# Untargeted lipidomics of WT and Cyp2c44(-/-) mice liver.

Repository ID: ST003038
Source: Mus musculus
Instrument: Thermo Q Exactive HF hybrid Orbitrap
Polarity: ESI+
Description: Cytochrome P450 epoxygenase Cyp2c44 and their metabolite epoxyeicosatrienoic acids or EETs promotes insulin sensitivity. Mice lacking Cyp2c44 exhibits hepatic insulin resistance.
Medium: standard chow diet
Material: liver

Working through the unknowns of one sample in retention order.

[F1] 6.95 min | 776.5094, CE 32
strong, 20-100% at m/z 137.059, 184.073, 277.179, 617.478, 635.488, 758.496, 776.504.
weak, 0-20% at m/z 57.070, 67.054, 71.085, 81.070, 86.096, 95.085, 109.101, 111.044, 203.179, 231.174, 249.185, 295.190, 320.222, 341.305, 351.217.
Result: Ion formula probably C40H75NO11P+. (p = 0.77).
Annotated peaks: 57.070 = C4H9+ | 67.054 = C5H7+ | 71.085 = C5H11+ | 81.070 = C6H9+ | 86.096 = C5H12N+ | 95.085 = C7H11+ | 109.101 = C8H13+ | 111.044 = C6H7O2+ | 137.059 = C8H9O2+ | 184.073 = C5H15NO4P+ | 203.179 = C15H23+ | 231.174 = C16H23O+ | 249.185 = C16H25O2+ | 277.179 = C17H25O3+ | 295.190 = C17H27O4+ | 320.222 = C19H30NO3+ | 341.305 = C21H41O3+ | 351.217 = C20H31O5+ | 617.478 = C38H65O6+ | 635.488 = C38H67O7+ | 758.496 = C40H73NO10P+ loss of H2O | 776.504 = C40H75NO11P+ (precursor)

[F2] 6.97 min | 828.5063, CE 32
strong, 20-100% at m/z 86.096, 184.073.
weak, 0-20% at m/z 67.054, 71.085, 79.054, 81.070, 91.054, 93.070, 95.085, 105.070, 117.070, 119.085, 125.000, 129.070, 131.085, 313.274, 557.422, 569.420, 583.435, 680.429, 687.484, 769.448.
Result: Small ions: 131.085 C10H11+, 129.070 C10H9+, 119.085 C9H11+, 117.070 C9H9+, 105.070 C8H9+, 95.085 C7H11+, 93.070 C7H9+, 91.054 C7H7+, 86.096 C5H12N+, 81.070 C6H9+, 79.054 C6H7+, 71.085 C5H11+, 67.054 C5H7+. Possible markers: 91.054 (benzyl or tropylium).

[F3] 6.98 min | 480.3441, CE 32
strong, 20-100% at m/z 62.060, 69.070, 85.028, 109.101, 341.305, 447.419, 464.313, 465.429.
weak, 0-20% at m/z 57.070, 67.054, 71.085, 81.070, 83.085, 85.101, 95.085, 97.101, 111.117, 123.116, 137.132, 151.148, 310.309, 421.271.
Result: Ion formula probably C24H51NO6P+. (p = 0.80).
Chance of each structure for C24H50NO6P [M+H]+: 2-[2-aminoethoxy(hydroxy)phosphoryl]oxyethyl icosanoate, CCCCCCCCCCCCCCCCCCCC(=O)OCCOP(=O)(O)OCCN: 14% | CCCCCCCCCCCCCCCCCC(=O)OCC(C)COP(=O)(O)OCCN: 8% | other: 78%
Annotated peaks: 57.070 = C4H9+ | 62.060 = C2H8NO+ | 67.054 = C5H7+ | 69.070 = C5H9+ | 71.085 = C5H11+ | 81.070 = C6H9+ | 83.085 = C6H11+ | 85.028 = C4H5O2+ | 85.101 = C6H13+ | 95.085 = C7H11+ | 97.101 = C7H13+ | 109.101 = C8H13+ | 111.117 = C8H15+ | 137.132 = C10H17+ | 151.148 = C11H19+ | 310.309 = C20H40NO+ | 341.305 = C21H41O3+ | 421.271 = C21H42O6P+ loss of C3H9N | 464.313 = C23H47NO6P+ loss of CH4

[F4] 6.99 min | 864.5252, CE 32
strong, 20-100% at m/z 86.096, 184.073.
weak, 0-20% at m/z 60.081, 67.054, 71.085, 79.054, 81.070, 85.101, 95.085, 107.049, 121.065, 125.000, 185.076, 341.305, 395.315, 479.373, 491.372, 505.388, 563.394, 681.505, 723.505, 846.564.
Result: Small ions: 95.085 C7H11+, 86.096 C5H12N+, 81.070 C6H9+, 71.085 C5H11+.

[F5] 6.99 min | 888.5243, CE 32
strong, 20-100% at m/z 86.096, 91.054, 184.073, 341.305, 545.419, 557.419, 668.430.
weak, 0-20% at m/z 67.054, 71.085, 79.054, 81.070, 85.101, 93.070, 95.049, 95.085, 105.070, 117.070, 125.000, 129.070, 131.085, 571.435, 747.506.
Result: Neutral losses: C2H8NO4P to 747.506. Small ions: 131.085 C10H11+, 129.070 C10H9+, 117.070 C9H9+, 105.070 C8H9+, 95.085 C7H11+, 93.070 C7H9+, 91.054 C7H7+, 86.096 C5H12N+, 85.101 C6H13+, 81.070 C6H9+, 79.054 C6H7+, 71.085 C5H11+, 67.054 C5H7+. Possible markers: 91.054 (benzyl or tropylium).

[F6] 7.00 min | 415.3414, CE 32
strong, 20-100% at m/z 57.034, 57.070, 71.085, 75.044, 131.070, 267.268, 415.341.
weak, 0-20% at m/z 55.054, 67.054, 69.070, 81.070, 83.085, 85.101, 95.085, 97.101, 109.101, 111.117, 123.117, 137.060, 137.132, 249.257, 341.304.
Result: Likely formula C24H46O5 ([M+H]+, ion C24H47O5+). Likely class: Glycerolipids. (p = 0.80).
Chance of each structure for C24H48O6 [M+H-H2O]+: 3-(2,3-Dihydroxypropoxy)-2-hydroxypropyl stearate, CCCCCCCCCCCCCCCCCC(=O)OCC(O)COCC(O)CO: 11% | [2-(2,3-dihydroxypropoxy)-3-hydroxypropyl] octadecanoate, CCCCCCCCCCCCCCCCCC(=O)OCC(CO)OCC(O)CO: 3% | other: 86%
Annotated peaks: 55.054 = C4H7+ | 57.034 = C3H5O+ | 57.070 = C4H9+ | 67.054 = C5H7+ | 69.070 = C5H9+ | 71.085 = C5H11+ | 75.044 = C3H7O2+ | 81.070 = C6H9+ | 83.085 = C6H11+ | 85.101 = C6H13+ | 95.085 = C7H11+ | 97.101 = C7H13+ | 109.101 = C8H13+ | 111.117 = C8H15+ | 131.070 = C6H11O3+ | 137.060 = C8H9O2+ | 137.132 = C10H17+ | 249.257 = C18H33+ | 267.268 = C18H35O+ | 341.304 = C21H41O3+ loss of C3H6O2 | 415.341 = C24H47O5+ (precursor)

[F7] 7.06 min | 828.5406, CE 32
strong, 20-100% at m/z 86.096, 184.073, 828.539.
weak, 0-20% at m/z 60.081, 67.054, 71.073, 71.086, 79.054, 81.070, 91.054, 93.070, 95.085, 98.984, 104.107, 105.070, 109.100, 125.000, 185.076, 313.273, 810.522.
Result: Ion formula probably C44H79NO11P+. Likely class: Glycerophospholipids. (p = 0.87).
Annotated peaks: 60.081 = C3H10N+ | 86.096 = C5H12N+ | 125.000 = C2H6O4P+ | 184.073 = C5H15NO4P+ | 828.539 = C44H79NO11P+ (precursor)

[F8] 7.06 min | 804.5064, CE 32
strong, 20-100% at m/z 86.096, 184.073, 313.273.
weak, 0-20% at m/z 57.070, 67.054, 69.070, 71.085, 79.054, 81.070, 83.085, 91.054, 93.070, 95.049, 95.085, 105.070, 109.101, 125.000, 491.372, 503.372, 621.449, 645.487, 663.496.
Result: Small ions: 109.101 C8H13+, 105.070 C8H9+, 95.085 C7H11+, 93.070 C7H9+, 91.054 C7H7+, 86.096 C5H12N+, 83.085 C6H11+, 81.070 C6H9+, 79.054 C6H7+, 71.085 C5H11+, 69.070 C5H9+, 67.054 C5H7+, 57.070 C4H9+.

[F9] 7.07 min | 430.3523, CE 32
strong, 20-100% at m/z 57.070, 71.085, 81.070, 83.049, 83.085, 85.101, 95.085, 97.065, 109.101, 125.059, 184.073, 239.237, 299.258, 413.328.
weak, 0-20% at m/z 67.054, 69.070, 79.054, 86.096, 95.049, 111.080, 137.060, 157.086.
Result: Small ions: 109.101 C8H13+, 95.085 C7H11+, 86.096 C5H12N+, 85.101 C6H13+, 83.085 C6H11+, 81.070 C6H9+, 79.054 C6H7+, 71.085 C5H11+, 69.070 C5H9+, 67.054 C5H7+, 57.070 C4H9+.

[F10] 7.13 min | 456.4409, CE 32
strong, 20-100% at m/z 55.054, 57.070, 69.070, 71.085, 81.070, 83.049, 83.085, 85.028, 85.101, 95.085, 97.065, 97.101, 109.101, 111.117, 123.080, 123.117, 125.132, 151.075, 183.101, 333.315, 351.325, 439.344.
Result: Ion formula C28H58NO3+; adduct and structure open. Another ion of the same compound would help confirm this. (p = 0.93) The spectrum may be mixed.
Annotated peaks: 55.054 = C4H7+ | 57.070 = C4H9+ | 69.070 = C5H9+ | 71.085 = C5H11+ | 81.070 = C6H9+ | 83.049 = C5H7O+ | 83.085 = C6H11+ | 85.028 = C4H5O2+ | 85.101 = C6H13+ | 95.085 = C7H11+ | 97.065 = C6H9O+ | 97.101 = C7H13+ | 109.101 = C8H13+ | 111.117 = C8H15+ | 125.132 = C9H17+

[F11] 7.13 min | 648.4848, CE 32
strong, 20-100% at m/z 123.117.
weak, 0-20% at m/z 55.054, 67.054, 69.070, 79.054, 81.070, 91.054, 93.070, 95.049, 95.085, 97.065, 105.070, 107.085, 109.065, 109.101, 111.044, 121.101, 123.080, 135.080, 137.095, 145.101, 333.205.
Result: Tentative formulas, best first: C38H66NO7+ (score 0.61, explains 100%). Under C38H66NO7+: fragments: 333.205 C20H29O4+, 145.101 C11H13+, 137.095 C9H13O+, 109.101 C8H13+, 109.065 C7H9O+, 107.085 C8H11+, 105.070 C8H9+, 97.065 C6H9O+, 95.085 C7H11+, 95.049 C6H7O+, 93.070 C7H9+, 81.070 C6H9+, 79.054 C6H7+, 69.070 C5H9+, 67.054 C5H7+.

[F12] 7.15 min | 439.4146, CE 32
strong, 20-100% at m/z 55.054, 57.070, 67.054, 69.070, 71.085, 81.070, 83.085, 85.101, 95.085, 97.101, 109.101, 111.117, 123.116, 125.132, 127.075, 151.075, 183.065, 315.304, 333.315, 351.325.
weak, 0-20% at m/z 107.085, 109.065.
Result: Likely formula C28H54O3 ([M+H]+, ion C28H55O3+). (p = 0.70) The spectrum may be mixed.
Annotated peaks: 55.054 = C4H7+ | 57.070 = C4H9+ | 67.054 = C5H7+ | 69.070 = C5H9+ | 71.085 = C5H11+ | 81.070 = C6H9+ | 83.085 = C6H11+ | 85.101 = C6H13+ | 95.085 = C7H11+ | 97.101 = C7H13+ | 107.085 = C8H11+ | 109.065 = C7H9O+ | 109.101 = C8H13+ | 111.117 = C8H15+ | 125.132 = C9H17+ | 127.075 = C7H11O2+ | 351.325 = C23H43O2+ loss of C5H12O

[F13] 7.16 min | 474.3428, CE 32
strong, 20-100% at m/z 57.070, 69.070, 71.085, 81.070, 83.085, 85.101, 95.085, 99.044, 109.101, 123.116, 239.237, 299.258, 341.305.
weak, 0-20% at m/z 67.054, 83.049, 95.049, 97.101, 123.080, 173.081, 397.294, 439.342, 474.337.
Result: Tentative formulas, best first: C25H48NO7+ (score 0.67, explains 96%). Under C25H48NO7+: main product ions: 397.294 C23H41O5+, 341.305 C21H41O3+, 299.258 C18H35O3+, 239.237 C16H31O+, 173.081 C8H13O4+, 109.101 C8H13+, 99.044 C5H7O2+, 97.101 C7H13+, 95.085 C7H11+, 95.049 C6H7O+, 85.101 C6H13+, 83.085 C6H11+, 83.049 C5H7O+, 81.070 C6H9+, 71.085 C5H11+, 69.070 C5H9+, 67.054 C5H7+, 57.070 C4H9+.

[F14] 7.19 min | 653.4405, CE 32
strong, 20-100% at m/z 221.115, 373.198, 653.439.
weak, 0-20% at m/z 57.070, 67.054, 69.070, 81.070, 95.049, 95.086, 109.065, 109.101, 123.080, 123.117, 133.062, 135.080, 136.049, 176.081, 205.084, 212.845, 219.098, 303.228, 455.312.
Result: Tentative formulas, best first: C38H62NaO7+ (score 0.10, explains 96%). Small ions: 109.101 C8H13+, 95.086 C7H11+, 81.070 C6H9+, 69.070 C5H9+, 67.054 C5H7+, 57.070 C4H9+.

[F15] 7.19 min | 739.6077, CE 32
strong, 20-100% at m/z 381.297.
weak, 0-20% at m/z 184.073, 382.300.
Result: Ion formula C42H84NaO8+; adduct and structure open. This scan alone may not settle the call. (p = 0.94)

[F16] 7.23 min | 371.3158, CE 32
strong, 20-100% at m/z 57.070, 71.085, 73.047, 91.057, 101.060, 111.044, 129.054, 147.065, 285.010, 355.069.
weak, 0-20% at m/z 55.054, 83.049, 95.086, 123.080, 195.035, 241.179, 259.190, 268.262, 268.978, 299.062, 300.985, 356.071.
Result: Tentatively Di(2-ethylhexyl) adipate, CCCCC(CC)COC(=O)CCCCC(=O)OCC(CC)CCCC (C22H42O4, [M+H]+). (p = 0.68).
Chance of each structure for C22H42O4 [M+H]+: Di(2-ethylhexyl) adipate, CCCCC(CC)COC(=O)CCCCC(=O)OCC(CC)CCCC: 68% | Dioctyl adipate, CCCCCCCCOC(=O)CCCCC(=O)OCCCCCCCC: 7% | other: 25%
Annotated peaks: 55.054 = C4H7+ | 57.070 = C4H9+ | 71.085 = C5H11+ | 83.049 = C5H7O+ | 95.086 = C7H11+ | 101.060 = C5H9O2+ | 111.044 = C6H7O2+ | 129.054 = C6H9O3+ | 147.065 = C6H11O4+ | 241.179 = C14H25O3+ | 259.190 = C14H27O4+

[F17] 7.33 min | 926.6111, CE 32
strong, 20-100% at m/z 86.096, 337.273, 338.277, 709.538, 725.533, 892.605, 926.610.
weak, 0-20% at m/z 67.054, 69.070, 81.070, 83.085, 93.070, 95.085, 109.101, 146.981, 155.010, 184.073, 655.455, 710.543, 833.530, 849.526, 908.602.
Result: Neutral losses: H2O to 908.602. Small ions: 109.101 C8H13+, 95.085 C7H11+, 93.070 C7H9+, 86.096 C5H12N+, 81.070 C6H9+, 69.070 C5H9+, 67.054 C5H7+.

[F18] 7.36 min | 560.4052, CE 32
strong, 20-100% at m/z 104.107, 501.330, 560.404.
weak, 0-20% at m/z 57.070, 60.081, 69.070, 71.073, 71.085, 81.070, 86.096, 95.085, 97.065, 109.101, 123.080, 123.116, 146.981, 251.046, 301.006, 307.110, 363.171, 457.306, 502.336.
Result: Likely the lipid LPC O-20:0 (C28H60NO6P, [M+Na]+). (p = 0.77).
Annotated peaks: 86.096 = C5H12N+ | 104.107 = C5H14NO+ | 146.981 = C2H5NaO4P+ | 501.330 = C25H51NaO6P+ loss of C3H9N | 560.404 = C28H60NNaO6P+ (precursor)

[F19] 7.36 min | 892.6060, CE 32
strong, 20-100% at m/z 86.096, 184.073, 709.538, 833.530, 892.605.
weak, 0-20% at m/z 67.054, 69.070, 71.073, 81.070, 95.085, 109.101, 123.080, 125.000, 146.982, 213.003, 359.253, 389.264, 691.529, 709.655, 710.541, 804.550, 834.535.
Result: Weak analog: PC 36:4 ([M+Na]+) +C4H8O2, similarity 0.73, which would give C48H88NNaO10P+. Neutral losses: C3H9N to 833.530. Small ions: 86.096 C5H12N+.

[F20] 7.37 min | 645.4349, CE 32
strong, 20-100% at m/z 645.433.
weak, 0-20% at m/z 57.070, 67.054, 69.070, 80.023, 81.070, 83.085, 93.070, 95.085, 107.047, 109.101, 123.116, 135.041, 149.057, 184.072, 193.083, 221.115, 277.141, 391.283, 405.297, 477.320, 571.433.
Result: Tentative formulas, best first: C36H62NaO8+ (score 0.26, explains 100%). Neutral losses: C2H2O3 to 571.433. Small ions: 109.101 C8H13+, 95.085 C7H11+, 93.070 C7H9+, 83.085 C6H11+, 81.070 C6H9+, 69.070 C5H9+, 67.054 C5H7+, 57.070 C4H9+.

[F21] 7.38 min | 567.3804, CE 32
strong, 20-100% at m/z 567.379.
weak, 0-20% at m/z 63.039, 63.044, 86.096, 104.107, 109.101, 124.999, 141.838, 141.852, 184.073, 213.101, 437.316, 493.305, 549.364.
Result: Small ions: 109.101 C8H13+, 104.107 C5H14NO+, 86.096 C5H12N+, 63.044 C2H7O2+. Possible markers: 104.107 (choline).

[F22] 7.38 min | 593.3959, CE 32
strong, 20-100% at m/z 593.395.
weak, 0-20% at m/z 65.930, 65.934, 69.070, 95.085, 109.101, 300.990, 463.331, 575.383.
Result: Ion formula probably C36H58KO4+. Another ion of the same compound would help confirm this. (p = 0.75).
Annotated peaks: 69.070 = C5H9+ | 95.085 = C7H11+ | 109.101 = C8H13+ | 463.331 = C30H48KO+ | 575.383 = C36H56KO3+ loss of H2O | 593.395 = C36H58KO4+ (precursor)
